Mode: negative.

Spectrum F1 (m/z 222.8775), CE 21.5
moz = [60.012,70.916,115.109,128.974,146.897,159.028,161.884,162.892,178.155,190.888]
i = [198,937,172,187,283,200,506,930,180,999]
Reads as inorganic or metal-containing ion. Retention 293 s.

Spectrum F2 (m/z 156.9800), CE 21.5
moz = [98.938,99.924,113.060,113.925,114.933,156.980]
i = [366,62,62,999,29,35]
Reads as inorganic or metal-containing ion. Retention 294 s.

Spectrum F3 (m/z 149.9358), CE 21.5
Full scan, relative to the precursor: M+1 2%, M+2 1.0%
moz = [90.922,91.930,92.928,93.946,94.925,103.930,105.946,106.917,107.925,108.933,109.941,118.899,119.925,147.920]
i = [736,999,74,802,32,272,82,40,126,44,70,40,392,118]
Reads as inorganic or metal-containing ion. Retention 292 s.

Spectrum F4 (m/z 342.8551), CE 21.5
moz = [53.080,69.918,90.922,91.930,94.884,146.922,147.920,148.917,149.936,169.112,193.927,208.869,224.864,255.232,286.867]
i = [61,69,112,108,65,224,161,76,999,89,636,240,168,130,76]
Reads as inorganic or metal-containing ion. Retention 291 s.

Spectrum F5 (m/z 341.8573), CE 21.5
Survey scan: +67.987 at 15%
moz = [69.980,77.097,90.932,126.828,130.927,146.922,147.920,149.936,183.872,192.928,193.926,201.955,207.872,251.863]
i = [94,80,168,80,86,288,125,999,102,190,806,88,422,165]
Reads as inorganic or metal-containing ion. Retention 291 s.

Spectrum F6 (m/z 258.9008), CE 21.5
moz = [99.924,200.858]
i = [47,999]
Reads as inorganic or metal-containing ion. A better scan would help confirm this. Retention 292 s.

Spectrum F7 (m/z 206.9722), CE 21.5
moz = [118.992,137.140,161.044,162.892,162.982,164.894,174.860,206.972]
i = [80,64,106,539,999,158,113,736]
Reads as inorganic or metal-containing ion. Retention 291 s.

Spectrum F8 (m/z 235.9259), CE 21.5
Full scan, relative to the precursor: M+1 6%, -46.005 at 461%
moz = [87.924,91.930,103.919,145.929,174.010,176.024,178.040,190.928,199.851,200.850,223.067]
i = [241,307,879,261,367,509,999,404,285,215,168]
Reads as inorganic or metal-containing ion. Retention 294 s.

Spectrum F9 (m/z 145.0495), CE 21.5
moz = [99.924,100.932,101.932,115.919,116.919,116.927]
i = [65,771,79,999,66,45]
Reads as inorganic or metal-containing ion. The spectrum may be mixed. Retention 294 s.

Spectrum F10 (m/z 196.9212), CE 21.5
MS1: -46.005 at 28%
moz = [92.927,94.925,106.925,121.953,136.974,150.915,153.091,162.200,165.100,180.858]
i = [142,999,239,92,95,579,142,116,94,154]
Reads as inorganic or metal-containing ion. A better scan would help confirm this. Retention 294 s.

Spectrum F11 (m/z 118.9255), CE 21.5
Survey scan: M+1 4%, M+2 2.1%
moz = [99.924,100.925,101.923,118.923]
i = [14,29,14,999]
Reads as inorganic or metal-containing ion. Retention 294 s.

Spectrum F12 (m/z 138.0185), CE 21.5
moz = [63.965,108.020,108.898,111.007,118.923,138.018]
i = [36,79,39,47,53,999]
Reads as inorganic or metal-containing ion. A better scan would help confirm this. Retention 293 s.

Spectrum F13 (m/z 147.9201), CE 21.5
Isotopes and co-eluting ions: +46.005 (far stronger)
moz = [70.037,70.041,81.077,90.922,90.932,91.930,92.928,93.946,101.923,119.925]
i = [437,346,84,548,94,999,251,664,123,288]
Reads as inorganic or metal-containing ion. Retention 294 s.

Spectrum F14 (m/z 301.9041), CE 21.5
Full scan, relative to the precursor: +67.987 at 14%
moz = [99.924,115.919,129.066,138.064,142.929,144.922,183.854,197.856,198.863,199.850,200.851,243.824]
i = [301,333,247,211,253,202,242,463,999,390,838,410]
Reads as inorganic or metal-containing ion. Retention 291 s.

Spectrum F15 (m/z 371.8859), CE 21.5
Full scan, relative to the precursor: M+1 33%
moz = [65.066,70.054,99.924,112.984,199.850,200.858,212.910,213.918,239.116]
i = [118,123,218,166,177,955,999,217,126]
Reads as inorganic or metal-containing ion. Retention 293 s.

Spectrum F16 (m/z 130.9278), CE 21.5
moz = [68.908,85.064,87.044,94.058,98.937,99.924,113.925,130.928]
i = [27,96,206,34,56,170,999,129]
Reads as inorganic or metal-containing ion. Retention 292 s.

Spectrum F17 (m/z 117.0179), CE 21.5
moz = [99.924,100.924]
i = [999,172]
Reads as inorganic or metal-containing ion. A better scan would help confirm this. The spectrum may be mixed. Retention 292 s.

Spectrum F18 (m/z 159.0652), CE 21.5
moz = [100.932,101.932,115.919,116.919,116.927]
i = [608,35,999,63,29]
Reads as inorganic or metal-containing ion. The spectrum may be mixed. Retention 293 s.

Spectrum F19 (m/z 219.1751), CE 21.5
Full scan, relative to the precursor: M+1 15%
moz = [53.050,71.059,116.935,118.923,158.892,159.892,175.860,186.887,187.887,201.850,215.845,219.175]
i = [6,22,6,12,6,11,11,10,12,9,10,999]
Best ion formula, uncertain: C15H23O-. A better scan would help confirm this. Retention 291 s.

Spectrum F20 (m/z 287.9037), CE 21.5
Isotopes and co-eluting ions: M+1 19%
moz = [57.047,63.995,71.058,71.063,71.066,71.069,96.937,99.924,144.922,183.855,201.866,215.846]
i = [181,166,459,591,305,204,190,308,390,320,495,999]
Reads as inorganic or metal-containing ion. Retention 290 s.

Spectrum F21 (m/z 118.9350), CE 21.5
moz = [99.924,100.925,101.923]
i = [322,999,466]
Reads as inorganic or metal-containing ion. A better scan would help confirm this. The spectrum may be mixed. Retention 293 s.

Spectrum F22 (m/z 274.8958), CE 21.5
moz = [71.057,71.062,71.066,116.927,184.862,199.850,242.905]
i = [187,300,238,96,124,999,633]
Reads as inorganic or metal-containing ion. Retention 293 s.

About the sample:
Sample origin: Solanum lycopersicum
Mass spectrometer: Thermo Q Exactive Plus Orbitrap
Sample metadata: treatment: control (no waterlogging); strain: Moneymaker; material: roots; extract: isopropanol/chloroform/methanol lipid extraction; method: C30 reversed phase, negative mode; chromatography: Reversed phase; Thermo Accucore C30 (150 x 2.1mm,2.6um)
Study: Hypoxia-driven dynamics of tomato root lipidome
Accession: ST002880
